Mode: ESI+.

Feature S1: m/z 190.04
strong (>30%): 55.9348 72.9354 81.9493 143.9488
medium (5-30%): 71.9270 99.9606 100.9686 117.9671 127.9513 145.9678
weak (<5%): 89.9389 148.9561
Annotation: Likely inorganic or metal-containing ion. tR 1.8 min.

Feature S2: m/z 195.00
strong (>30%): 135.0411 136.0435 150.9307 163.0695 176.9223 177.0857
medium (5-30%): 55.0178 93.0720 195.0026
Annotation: Likely inorganic or metal-containing ion. A better scan would help confirm this. tR 1.8 min.

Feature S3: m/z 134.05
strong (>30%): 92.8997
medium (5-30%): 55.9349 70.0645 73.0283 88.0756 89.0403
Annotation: Likely inorganic or metal-containing ion. A better scan would help confirm this. tR 1.8 min.

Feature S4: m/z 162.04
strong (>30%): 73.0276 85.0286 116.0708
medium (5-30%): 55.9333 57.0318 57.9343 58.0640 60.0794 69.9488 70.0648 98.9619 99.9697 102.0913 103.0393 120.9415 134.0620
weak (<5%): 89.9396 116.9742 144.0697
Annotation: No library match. No formula scored well. Low-mass fragments fit 103.0393 C4H7O3+, 85.0286 C4H5O2+. tR 1.8 min.

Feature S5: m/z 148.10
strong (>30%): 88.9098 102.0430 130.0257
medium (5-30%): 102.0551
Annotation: Likely inorganic or metal-containing ion. A better scan would help confirm this. tR 1.8 min.

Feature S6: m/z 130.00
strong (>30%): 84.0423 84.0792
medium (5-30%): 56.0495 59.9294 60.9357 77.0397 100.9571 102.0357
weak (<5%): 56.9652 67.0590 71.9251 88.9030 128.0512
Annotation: Likely inorganic or metal-containing ion. A better scan would help confirm this. tR 1.8 min.

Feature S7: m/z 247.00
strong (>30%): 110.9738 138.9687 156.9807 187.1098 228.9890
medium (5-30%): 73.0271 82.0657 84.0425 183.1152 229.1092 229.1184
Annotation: Likely inorganic or metal-containing ion. tR 1.8 min.

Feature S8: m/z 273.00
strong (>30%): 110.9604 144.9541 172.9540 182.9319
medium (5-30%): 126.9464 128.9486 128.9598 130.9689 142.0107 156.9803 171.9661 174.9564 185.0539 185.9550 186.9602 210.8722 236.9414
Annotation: Likely inorganic or metal-containing ion. A better scan would help confirm this. tR 1.8 min.

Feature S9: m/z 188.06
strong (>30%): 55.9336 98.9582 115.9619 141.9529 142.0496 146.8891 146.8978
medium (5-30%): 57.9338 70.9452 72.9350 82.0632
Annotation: Likely inorganic or metal-containing ion. A better scan would help confirm this. tR 1.8 min.

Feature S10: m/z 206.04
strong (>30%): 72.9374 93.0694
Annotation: Likely inorganic or metal-containing ion. A better scan would help confirm this. tR 1.8 min.

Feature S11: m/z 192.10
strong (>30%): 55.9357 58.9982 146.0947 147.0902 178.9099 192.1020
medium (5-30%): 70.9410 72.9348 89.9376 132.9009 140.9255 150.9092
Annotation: Likely inorganic or metal-containing ion. A better scan would help confirm this. The spectrum may be mixed. tR 1.8 min.

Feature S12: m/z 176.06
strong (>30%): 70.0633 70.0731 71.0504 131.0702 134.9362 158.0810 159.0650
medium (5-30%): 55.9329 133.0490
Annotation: Likely inorganic or metal-containing ion. A better scan would help confirm this. tR 1.8 min.

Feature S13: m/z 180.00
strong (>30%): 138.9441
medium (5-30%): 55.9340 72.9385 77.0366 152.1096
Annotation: Likely inorganic or metal-containing ion. A better scan would help confirm this. tR 1.8 min.

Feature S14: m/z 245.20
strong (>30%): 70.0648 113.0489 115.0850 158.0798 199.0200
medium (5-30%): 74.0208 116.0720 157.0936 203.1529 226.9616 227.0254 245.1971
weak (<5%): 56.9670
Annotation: Likely inorganic or metal-containing ion. A better scan would help confirm this. tR 1.8 min.

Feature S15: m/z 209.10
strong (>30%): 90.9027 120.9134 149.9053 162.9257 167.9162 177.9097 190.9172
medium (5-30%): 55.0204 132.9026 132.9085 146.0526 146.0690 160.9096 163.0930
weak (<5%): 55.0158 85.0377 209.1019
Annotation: Likely inorganic or metal-containing ion. tR 1.8 min.

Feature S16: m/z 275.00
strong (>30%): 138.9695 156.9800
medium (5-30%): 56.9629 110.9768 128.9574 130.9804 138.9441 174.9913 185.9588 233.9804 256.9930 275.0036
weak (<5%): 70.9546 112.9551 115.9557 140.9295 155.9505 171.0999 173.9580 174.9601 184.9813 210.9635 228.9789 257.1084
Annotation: Likely inorganic or metal-containing ion. tR 1.8 min.

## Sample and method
Organism: Mus musculus
MS platform: ABI Sciex 5600 TripleTOF
Preparation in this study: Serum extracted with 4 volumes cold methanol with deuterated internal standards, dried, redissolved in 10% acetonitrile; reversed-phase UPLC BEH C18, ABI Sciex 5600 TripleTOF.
Treatment: none (chow diet)
Genotype: wild type
Material: serum
Title: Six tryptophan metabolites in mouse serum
